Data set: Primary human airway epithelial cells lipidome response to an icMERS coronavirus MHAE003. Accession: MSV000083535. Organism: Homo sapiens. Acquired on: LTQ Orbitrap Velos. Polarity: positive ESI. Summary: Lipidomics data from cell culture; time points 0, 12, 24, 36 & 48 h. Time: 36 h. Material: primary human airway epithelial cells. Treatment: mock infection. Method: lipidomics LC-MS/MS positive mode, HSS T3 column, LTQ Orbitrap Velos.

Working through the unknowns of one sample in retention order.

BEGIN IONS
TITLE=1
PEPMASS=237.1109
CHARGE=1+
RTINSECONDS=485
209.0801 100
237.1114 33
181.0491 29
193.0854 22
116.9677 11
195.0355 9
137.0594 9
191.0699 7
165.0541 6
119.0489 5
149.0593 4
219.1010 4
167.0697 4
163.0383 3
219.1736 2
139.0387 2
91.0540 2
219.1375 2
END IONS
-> C13H17O4+; most likely C13H16O4 as [M+H]+. No structure assigned.
Peak assignments: 237.1114 = C13H17O4+ precursor; 219.1010 = C13H15O3+ (H2O lost); 209.0801 = C11H13O4+ (C2H4 lost); 193.0854 = C11H13O3+ (C2H4O lost); 191.0699 = C11H11O3+ (C2H6O lost); 181.0491 = C9H9O4+ (C4H8 lost); 167.0697 = C9H11O3+ (C4H6O lost); 165.0541 = C9H9O3+ (C4H8O lost); 149.0593 = C9H9O2+ (C4H8O2 lost); 137.0594 = C8H9O2+ (C5H8O2 lost); 119.0489 = C8H7O+ (C5H10O3 lost)

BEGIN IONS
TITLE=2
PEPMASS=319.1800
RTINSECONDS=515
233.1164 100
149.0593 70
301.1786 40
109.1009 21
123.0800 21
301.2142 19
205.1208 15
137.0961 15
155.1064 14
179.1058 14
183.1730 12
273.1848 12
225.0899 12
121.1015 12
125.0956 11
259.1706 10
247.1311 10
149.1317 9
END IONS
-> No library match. No confident formula. By mass alone: 149.1317 C11H17+, 121.1015 C9H13+, 109.1009 C8H13+.

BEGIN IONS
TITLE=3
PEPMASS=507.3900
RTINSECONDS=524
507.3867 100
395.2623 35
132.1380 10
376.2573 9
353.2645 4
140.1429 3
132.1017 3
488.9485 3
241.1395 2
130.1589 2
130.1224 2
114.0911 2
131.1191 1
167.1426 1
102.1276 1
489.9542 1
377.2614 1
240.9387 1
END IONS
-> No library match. No confident formula. By mass alone: 140.1429 C9H18N+, 132.1380 C7H18NO+.

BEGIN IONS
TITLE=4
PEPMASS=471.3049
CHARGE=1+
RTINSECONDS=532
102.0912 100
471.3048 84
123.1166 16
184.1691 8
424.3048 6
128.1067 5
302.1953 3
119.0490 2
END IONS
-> C24H43N2O7+; most likely C24H42N2O7 as [M+H]+. No structure assigned.
Peak assignments: 471.3048 = C24H43N2O7+ precursor; 184.1691 = C11H22NO+; 128.1067 = C7H14NO+; 123.1166 = C9H15+; 102.0912 = C5H12NO+

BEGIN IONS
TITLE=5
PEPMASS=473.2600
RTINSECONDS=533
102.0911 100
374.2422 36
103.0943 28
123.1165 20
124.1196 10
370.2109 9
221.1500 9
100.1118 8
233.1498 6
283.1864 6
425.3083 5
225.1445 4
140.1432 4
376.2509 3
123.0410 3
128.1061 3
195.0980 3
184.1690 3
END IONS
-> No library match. No confident formula. By mass alone: 123.1165 C9H15+, 100.1118 C6H14N+.

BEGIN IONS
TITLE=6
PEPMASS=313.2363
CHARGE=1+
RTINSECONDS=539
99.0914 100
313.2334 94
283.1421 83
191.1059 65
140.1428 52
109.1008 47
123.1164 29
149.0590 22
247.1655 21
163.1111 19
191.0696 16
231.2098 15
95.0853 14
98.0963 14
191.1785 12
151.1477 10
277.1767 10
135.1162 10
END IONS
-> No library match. No confident formula. By mass alone: 151.1477 C11H19+, 140.1428 C9H18N+, 135.1162 C10H15+, 123.1164 C9H15+, 109.1008 C8H13+, 99.0914 C5H11N2+, 98.0963 C6H12N+, 95.0853 C7H11+.

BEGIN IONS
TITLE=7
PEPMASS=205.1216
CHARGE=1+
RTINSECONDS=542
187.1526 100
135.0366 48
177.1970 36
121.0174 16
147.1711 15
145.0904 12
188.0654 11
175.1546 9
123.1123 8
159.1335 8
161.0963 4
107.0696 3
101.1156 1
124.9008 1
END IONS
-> Composition C13H17O2+; not identified further. A better scan would help confirm this. Some main peaks are unassigned, so the spectrum may be mixed.

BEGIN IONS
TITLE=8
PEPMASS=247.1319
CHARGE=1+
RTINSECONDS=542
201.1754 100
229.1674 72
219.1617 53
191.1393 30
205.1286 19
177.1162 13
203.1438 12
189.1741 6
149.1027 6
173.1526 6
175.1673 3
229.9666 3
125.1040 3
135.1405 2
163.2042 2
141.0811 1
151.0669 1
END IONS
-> Composition C15H19O3+; not identified further. A better scan would help confirm this. Some main peaks are unassigned, so the spectrum may be mixed.

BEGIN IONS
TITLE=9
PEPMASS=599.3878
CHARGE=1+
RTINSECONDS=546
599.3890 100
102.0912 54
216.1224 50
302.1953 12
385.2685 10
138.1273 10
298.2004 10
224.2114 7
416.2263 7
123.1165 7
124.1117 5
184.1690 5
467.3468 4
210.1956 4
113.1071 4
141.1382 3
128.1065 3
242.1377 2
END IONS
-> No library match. Formula candidates: C31H55N2O9+ (97% of fragment height). By mass alone: 141.1382 C8H17N2+, 138.1273 C9H16N+, 124.1117 C8H14N+, 123.1165 C9H15+, 113.1071 C6H13N2+.

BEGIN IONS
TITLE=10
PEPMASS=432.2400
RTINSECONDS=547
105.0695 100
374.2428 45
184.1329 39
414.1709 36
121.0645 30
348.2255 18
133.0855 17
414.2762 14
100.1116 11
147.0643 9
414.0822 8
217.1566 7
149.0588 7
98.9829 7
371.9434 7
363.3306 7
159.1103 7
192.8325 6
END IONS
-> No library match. No confident formula. By mass alone: 105.0695 C8H9+, 100.1116 C6H14N+.

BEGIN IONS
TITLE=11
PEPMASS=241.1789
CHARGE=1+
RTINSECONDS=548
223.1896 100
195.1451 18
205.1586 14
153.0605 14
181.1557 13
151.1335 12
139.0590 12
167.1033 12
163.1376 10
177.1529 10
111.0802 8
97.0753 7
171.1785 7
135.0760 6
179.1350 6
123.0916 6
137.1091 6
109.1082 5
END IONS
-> Composition C14H25O3+; not identified further. A better scan would help confirm this. Some main peaks are unassigned, so the spectrum may be mixed.

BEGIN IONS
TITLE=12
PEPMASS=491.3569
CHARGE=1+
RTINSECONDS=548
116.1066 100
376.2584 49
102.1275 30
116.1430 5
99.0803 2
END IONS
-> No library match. Formula candidates: C27H47N4O4+ (100% of fragment height). By mass alone: 102.1275 C6H16N+.

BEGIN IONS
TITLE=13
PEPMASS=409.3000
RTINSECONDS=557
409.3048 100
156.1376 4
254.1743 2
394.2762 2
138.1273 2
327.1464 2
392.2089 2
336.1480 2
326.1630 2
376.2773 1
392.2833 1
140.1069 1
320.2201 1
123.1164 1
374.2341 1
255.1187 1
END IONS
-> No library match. No confident formula. By mass alone: 138.1273 C9H16N+, 123.1164 C9H15+.

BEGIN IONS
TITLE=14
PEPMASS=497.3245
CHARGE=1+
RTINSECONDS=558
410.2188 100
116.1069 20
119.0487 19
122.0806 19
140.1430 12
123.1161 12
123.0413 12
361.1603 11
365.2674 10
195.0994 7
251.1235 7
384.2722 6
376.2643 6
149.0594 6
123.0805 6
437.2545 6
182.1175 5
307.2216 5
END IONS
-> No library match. No confident formula. By mass alone: 140.1430 C9H18N+, 123.1161 C9H15+, 122.0806 C4H12NO3+.

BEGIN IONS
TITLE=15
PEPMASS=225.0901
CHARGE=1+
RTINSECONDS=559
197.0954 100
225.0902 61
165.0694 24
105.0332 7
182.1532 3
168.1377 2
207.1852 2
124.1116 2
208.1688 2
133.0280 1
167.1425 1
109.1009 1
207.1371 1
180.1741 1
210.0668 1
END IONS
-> Tentatively methyl 2-hydroxy-2,2-diphenylacetate, COC(=O)C(O)(c1ccccc1)c1ccccc1 (C15H14O3, [M+H-H2O]+).
Peak assignments: 225.0902 = C15H13O2+ precursor; 197.0954 = C14H13O+ (CO lost); 165.0694 = C13H9+ (C2H4O2 lost); 105.0332 = C7H5O+ (C8H8O lost)
Ranked candidates for C15H14O3 [M+H-H2O]+: methyl 2-hydroxy-2,2-diphenylacetate, COC(=O)C(O)(c1ccccc1)c1ccccc1: 0.69; not listed: 0.31

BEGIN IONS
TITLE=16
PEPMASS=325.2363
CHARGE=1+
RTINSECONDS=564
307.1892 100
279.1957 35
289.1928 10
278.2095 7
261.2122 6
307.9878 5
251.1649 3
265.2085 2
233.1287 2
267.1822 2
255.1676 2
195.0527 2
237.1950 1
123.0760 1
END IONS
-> Composition C19H33O4+; not identified further. A better scan would help confirm this. Some main peaks are unassigned, so the spectrum may be mixed.

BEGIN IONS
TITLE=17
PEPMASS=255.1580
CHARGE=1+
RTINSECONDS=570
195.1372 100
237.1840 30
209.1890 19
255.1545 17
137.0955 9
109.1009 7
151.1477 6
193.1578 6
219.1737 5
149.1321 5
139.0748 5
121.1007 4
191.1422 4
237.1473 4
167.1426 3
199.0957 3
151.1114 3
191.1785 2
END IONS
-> Ion formula probably C14H23O4+. Another ion of the same compound would help confirm this.
Peak assignments: 195.1372 = C12H19O2+ (C2H4O2 lost); 193.1578 = C13H21O+ (CH2O3 lost); 151.1477 = C11H19+ (C3H4O4 lost); 149.1321 = C11H17+ (C3H6O4 lost); 139.0748 = C8H11O2+ (C6H12O2 lost); 137.0955 = C9H13O+ (C5H10O3 lost); 121.1007 = C9H13+ (C5H10O4 lost); 109.1009 = C8H13+ (C6H10O4 lost)

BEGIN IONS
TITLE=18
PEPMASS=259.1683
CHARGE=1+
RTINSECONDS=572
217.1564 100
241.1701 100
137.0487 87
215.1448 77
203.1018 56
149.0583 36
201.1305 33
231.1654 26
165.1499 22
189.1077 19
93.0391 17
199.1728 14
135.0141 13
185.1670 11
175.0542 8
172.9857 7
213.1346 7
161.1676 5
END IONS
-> Ion formula probably C17H23O2+. Some main peaks are unassigned, so the spectrum may be mixed.

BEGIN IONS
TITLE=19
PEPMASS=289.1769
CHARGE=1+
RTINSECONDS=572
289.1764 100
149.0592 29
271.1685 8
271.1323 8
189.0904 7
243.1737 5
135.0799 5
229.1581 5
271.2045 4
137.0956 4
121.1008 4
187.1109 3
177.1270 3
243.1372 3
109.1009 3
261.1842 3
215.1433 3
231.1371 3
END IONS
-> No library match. Formula candidates: C18H25O3+ (89% of fragment height). Under C18H25O3+: main product ions: 271.1685 C18H23O2+, 261.1842 C17H25O2+, 243.1737 C17H23O+, 243.1372 C16H19O2+, 231.1371 C15H19O2+, 229.1581 C16H21O+, 215.1433 C15H19O+, 189.0904 C12H13O2+, 187.1109 C13H15O+, 177.1270 C12H17O+, 149.0592 C9H9O2+, 137.0956 C9H13O+, 135.0799 C9H11O+, 121.1008 C9H13+, 109.1009 C8H13+. Precursor loses H2O to 271.1685, C2H6O to 243.1372, C2H4O2 to 229.1581.

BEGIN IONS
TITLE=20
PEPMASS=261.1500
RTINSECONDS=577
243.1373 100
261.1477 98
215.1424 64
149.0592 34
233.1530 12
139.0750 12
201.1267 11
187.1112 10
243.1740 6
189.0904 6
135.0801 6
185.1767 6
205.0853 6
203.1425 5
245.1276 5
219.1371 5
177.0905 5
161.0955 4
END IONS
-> Likely calcium adduct ion: CaC13H23N3+.

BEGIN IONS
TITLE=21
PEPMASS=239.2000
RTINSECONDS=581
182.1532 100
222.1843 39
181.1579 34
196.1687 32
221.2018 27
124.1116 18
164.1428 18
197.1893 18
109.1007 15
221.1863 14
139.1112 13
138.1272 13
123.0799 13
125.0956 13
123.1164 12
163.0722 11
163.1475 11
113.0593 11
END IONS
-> C15H27O2+; most likely C15H26O2 as [M+H]+. No structure assigned.

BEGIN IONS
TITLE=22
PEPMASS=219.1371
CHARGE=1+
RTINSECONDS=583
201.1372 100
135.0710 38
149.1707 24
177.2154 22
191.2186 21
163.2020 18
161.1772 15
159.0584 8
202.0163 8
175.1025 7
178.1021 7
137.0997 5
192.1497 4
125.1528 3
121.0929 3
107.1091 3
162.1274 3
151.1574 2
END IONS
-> Composition C14H19O2+; not identified further. A better scan would help confirm this. Some main peaks are unassigned, so the spectrum may be mixed.

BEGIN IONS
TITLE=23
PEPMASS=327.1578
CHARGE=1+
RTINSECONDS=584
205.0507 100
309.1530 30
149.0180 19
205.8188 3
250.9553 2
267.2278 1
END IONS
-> Composition C20H23O4+; not identified further. A better scan would help confirm this.

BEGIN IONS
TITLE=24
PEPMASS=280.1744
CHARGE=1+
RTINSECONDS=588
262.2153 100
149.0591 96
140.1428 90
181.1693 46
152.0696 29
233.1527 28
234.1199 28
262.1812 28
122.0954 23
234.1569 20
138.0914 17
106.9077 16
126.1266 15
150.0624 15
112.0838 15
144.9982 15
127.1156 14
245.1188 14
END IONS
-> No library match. No confident formula. By mass alone: 140.1428 C9H18N+, 138.0914 C8H12NO+, 126.1266 C8H16N+.

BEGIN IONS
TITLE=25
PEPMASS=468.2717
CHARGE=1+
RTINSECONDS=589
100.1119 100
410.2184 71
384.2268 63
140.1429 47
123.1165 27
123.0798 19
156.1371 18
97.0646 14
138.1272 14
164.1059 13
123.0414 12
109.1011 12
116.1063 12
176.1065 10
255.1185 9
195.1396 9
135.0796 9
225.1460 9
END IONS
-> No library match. No confident formula. By mass alone: 140.1429 C9H18N+, 138.1272 C9H16N+, 123.1165 C9H15+, 109.1011 C8H13+, 100.1119 C6H14N+.
